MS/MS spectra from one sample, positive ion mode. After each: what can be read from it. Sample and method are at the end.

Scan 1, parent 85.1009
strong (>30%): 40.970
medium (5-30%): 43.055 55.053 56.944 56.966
Ion formula C6H13+; adduct and structure open. Much of the strong signal is not assigned to this ion. Retention time: 4077 s.

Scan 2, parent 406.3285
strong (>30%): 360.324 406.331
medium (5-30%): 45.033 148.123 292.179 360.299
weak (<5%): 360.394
Tentative formulas, best first: C25H44NO3+ 0.58. Top candidate: [M+H]+ of C25H43NO3. If C25H44NO3+: assigned ions: 360.324 C24H42NO+, 45.033 C2H5O+. Precursor loses CH2O2 to 360.324. Retention time: 4079 s.

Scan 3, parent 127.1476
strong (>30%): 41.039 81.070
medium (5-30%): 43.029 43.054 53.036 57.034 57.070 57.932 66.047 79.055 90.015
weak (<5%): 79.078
Ion formula C9H19+; adduct and structure open. Much of the strong signal is not assigned to this ion. Retention time: 4105 s.

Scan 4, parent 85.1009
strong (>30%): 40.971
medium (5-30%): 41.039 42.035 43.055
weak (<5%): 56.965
Ion formula C6H13+; adduct and structure open. Much of the strong signal is not assigned to this ion. Retention time: 4109 s.

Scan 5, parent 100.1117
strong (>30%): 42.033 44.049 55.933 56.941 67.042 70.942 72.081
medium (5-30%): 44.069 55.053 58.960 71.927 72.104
Ion C6H14N+, likely [M+H]+ of C6H13N; structure open. Much of the strong signal is not assigned to this ion. Retention time: 4118 s.

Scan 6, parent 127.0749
strong (>30%): 79.054 [C6H7+ (CH4O2 lost)] 81.070 [C6H9+ (CH2O2 lost)]
medium (5-30%): 41.038 [C3H5+ (C4H6O2 lost)] 43.019 43.028 43.054 [C3H7+ (C4H4O2 lost)] 57.033 [C3H5O+ (C4H6O lost)] 81.102 85.050 109.063
Ion C7H11O2+, likely [M+H]+ of C7H10O2; structure open. Retention time: 4124 s.

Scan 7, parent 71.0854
strong (>30%): 54.017 55.055 [C4H7+ (CH4 lost)]
medium (5-30%): 43.054 [C3H7+ (C2H4 lost)] 55.069
Ion formula C5H11+; adduct and structure open. Retention time: 4128 s.

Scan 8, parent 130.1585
strong (>30%): 56.015 57.070 [C4H9+ (C4H11N lost)]
medium (5-30%): 41.038 [C3H5+ (C5H15N lost)] 57.146
Ion formula C8H20N+; adduct and structure open. Retention time: 4141 s.

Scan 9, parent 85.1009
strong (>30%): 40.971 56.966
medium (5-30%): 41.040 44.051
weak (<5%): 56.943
Ion formula C6H13+; adduct and structure open. Much of the strong signal is not assigned to this ion. Retention time: 4142 s.

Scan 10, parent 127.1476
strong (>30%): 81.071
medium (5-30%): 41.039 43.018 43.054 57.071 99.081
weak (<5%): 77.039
Best ion formula, uncertain: C9H19+. The call may need more than this one scan. Much of the strong signal is not assigned to this ion. Retention time: 4172 s.

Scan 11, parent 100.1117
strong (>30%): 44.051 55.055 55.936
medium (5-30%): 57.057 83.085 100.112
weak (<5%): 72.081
Ion formula C6H14N+; adduct and structure open. This scan alone may not settle the call. Retention time: 4195 s.

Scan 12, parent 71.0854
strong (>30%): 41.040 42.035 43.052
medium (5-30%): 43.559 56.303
Ion formula C5H11+; adduct and structure open. This scan alone may not settle the call. Much of the strong signal is not assigned to this ion. Retention time: 4197 s.

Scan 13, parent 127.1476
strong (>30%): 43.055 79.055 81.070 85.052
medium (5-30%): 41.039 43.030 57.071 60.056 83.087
Best ion formula, uncertain: C9H19+. The call may need more than this one scan. Much of the strong signal is not assigned to this ion. Retention time: 4203 s.

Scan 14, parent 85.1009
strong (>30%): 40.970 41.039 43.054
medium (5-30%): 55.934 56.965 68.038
Ion formula C6H13+; adduct and structure open. Retention time: 4207 s.

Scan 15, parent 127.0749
strong (>30%): 81.070 [C6H9+ (CH2O2 lost)]
medium (5-30%): 43.029 43.054 [C3H7+ (C4H4O2 lost)] 53.038 [C4H5+ (C3H6O2 lost)] 57.934 67.054 [C5H7+ (C2H4O2 lost)] 79.053 82.071 85.065 [C5H9O+ (C2H2O lost)]
Ion C7H11O2+, likely [M+H]+ of C7H10O2; structure open. Retention time: 4223 s.

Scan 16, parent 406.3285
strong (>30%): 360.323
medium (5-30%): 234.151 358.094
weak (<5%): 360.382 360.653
Tentative formulas, best first: C20H44N3O5+ 0.11. Precursor loses CH2O2 to 360.323. Retention time: 4234 s.

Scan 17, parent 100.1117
strong (>30%): 44.050 [C2H6N+ (C4H8 lost)] 55.055 [C4H7+ (C2H7N lost)]
medium (5-30%): 72.938
Ion C6H14N+, likely [M+H]+ of C6H13N; structure open. Retention time: 4236 s.
Ranked candidates for C6H13N [M+H]+: 11% Hexamethyleneimine, C1CCCNCC1 | 89% none of these

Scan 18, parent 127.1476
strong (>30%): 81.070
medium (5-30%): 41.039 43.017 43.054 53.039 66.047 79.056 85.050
Ion formula C9H19+; adduct and structure open. Much of the strong signal is not assigned to this ion. Retention time: 4236 s.

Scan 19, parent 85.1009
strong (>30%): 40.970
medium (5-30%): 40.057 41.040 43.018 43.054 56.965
Ion formula C6H13+; adduct and structure open. Much of the strong signal is not assigned to this ion. Retention time: 4239 s.

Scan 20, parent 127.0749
strong (>30%): 81.070 [C6H9+ (CH2O2 lost)]
medium (5-30%): 41.038 [C3H5+ (C4H6O2 lost)] 43.018 [C2H3O+ (C5H8O lost)] 43.055 [C3H7+ (C4H4O2 lost)] 57.033 [C3H5O+ (C4H6O lost)] 65.039 [C5H5+ (C2H6O2 lost)] 67.053 [C5H7+ (C2H4O2 lost)] 68.024 79.056 109.060
weak (<5%): 85.050
Ion C7H11O2+, likely [M+H]+ of C7H10O2; structure open. Retention time: 4254 s.

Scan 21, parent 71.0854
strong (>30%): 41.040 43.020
Best ion formula, uncertain: C5H11+. Possibly formed in the source. Much of the strong signal is not assigned to this ion. Retention time: 4262 s.

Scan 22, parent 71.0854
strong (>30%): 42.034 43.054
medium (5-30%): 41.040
Ion formula C5H11+; adduct and structure open. Retention time: 4294 s.

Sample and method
Species: Homo sapiens
Mass spectrometer: 6545 Q-TOF LC/MS
This injection: blank or medium control
Data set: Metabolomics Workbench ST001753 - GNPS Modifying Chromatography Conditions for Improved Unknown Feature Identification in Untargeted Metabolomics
Tags: GNPS
